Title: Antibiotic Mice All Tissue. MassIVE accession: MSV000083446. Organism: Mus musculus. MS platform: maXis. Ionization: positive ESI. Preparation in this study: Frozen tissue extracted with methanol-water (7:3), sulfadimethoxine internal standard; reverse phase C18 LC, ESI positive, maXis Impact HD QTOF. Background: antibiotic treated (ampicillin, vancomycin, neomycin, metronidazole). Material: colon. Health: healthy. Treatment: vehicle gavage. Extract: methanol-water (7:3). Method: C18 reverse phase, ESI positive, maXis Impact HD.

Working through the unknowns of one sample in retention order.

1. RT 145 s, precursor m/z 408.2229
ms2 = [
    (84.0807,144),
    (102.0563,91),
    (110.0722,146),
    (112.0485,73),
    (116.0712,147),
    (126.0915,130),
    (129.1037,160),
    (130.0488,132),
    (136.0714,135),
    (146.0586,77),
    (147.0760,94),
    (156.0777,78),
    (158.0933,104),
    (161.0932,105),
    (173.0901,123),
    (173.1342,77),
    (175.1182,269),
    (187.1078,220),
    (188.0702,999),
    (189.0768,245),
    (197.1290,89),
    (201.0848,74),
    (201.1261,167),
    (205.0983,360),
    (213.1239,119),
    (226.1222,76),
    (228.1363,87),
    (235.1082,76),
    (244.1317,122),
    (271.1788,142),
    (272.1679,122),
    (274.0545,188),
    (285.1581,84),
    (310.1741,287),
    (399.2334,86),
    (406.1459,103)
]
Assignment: By mass alone: 147.0760 C5H11N2O3+, 126.0915 C7H12NO+, 84.0807 C5H10N+. No confident formula. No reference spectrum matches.

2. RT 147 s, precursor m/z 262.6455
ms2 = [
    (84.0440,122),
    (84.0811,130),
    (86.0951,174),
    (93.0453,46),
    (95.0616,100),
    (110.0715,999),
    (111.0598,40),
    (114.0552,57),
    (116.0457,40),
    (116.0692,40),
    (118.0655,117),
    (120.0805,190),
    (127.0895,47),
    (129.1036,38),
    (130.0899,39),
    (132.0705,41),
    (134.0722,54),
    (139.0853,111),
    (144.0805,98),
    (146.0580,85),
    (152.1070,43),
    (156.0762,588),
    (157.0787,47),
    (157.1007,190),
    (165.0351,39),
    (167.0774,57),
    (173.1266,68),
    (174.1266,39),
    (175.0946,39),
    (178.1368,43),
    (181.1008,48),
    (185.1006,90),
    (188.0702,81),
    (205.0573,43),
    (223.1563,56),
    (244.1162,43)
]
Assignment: No confident formula. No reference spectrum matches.

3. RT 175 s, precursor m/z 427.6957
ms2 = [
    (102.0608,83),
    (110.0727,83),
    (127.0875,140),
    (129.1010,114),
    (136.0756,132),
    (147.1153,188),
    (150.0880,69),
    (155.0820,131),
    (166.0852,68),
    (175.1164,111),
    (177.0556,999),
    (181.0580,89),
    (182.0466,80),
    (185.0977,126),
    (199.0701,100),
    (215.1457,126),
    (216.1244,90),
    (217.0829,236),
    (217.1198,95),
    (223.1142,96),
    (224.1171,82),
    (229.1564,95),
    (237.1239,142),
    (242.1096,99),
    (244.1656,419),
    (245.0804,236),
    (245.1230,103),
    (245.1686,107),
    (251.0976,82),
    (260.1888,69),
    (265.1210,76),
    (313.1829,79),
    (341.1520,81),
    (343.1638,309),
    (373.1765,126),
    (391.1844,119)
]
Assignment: By mass alone: 136.0756 C8H10NO+. No confident formula. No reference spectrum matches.

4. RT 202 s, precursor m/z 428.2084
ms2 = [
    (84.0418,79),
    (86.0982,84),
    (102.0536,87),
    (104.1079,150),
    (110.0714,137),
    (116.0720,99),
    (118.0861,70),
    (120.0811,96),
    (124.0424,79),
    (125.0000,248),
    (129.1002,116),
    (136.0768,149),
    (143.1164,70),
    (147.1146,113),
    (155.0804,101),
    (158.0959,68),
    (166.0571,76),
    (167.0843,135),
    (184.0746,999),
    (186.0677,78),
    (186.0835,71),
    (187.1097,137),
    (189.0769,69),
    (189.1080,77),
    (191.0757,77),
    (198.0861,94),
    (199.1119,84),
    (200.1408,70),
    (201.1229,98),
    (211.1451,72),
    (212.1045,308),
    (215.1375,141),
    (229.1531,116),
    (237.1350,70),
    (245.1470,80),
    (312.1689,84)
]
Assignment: By mass alone: 158.0959 C11H12N+, 120.0811 C8H10N+, 118.0861 C5H12NO2+. No confident formula. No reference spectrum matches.

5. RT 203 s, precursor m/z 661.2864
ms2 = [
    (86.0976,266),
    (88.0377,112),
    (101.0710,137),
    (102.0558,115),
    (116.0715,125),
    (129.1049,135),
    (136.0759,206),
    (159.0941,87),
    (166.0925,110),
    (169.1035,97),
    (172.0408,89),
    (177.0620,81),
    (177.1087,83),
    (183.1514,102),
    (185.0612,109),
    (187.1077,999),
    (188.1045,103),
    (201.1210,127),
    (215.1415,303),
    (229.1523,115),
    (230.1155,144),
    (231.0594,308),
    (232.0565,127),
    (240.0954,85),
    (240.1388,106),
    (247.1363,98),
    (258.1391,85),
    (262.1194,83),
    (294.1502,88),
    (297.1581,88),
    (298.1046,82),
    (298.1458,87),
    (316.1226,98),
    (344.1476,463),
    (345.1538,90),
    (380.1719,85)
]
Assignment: By mass alone: 136.0759 C8H10NO+, 101.0710 C4H9N2O+. Possible markers: 136.0759 (tyrosine immonium). No confident formula. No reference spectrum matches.

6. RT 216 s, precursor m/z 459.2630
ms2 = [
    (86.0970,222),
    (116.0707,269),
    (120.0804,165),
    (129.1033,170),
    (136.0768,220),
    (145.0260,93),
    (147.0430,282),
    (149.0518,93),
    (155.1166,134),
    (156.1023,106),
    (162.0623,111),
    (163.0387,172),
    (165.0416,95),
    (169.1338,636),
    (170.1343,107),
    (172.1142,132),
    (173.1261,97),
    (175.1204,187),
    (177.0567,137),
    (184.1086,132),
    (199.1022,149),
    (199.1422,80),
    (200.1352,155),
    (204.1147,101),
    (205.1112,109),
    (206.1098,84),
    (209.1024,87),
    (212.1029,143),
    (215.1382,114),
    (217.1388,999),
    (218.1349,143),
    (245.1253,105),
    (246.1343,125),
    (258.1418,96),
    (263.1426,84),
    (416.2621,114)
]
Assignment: Tentative composition C21H39N4O5S+. This scan alone may not settle the call. (p = 0.77).
Peak assignments: 86.0970 C5H12N+; 116.0707 C5H10NO2+; 120.0804 C8H10N+; 147.0430 C9H7O2+; 155.1166 C8H15N2O+; 156.1023 C8H14NO2+; 163.0387 C9H7O3+; 169.1338 C9H17N2O+; 172.1142 C9H18NS+; 184.1086 C8H14N3O2+; 204.1147 C13H16O2+•; 205.1112 C7H17N4OS+; 209.1024 C9H13N4O2+; 212.1029 C9H14N3O3+; 215.1382 C10H19N2O3+

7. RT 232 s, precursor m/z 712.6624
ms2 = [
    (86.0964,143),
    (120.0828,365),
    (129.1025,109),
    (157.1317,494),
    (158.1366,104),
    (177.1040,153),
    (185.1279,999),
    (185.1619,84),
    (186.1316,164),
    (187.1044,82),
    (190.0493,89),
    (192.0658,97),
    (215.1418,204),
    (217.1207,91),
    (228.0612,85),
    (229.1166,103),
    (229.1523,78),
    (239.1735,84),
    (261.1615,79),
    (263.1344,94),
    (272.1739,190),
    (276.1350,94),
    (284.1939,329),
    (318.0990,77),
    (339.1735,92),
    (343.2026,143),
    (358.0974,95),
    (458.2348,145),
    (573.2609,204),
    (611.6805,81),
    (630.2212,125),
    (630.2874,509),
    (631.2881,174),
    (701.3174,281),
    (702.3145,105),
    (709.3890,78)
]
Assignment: By mass alone: 129.1025 C6H13N2O+, 86.0964 C5H12N+. No confident formula. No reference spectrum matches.

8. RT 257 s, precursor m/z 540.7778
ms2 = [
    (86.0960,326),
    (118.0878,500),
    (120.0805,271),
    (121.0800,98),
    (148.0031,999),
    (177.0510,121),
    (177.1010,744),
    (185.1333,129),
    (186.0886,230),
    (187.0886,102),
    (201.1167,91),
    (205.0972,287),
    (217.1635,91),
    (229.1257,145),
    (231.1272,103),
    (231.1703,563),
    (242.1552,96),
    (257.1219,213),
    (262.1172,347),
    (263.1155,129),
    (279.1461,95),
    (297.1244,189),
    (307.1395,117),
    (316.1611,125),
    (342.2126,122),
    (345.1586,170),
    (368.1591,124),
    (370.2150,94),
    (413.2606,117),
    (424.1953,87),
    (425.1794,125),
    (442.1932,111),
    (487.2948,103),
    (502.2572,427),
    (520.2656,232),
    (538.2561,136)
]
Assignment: By mass alone: 120.0805 C8H10N+, 86.0960 C5H12N+. Possible markers: 120.0805 (phenylalanine immonium), 86.0960 (leucine or isoleucine immonium). No confident formula. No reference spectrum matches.
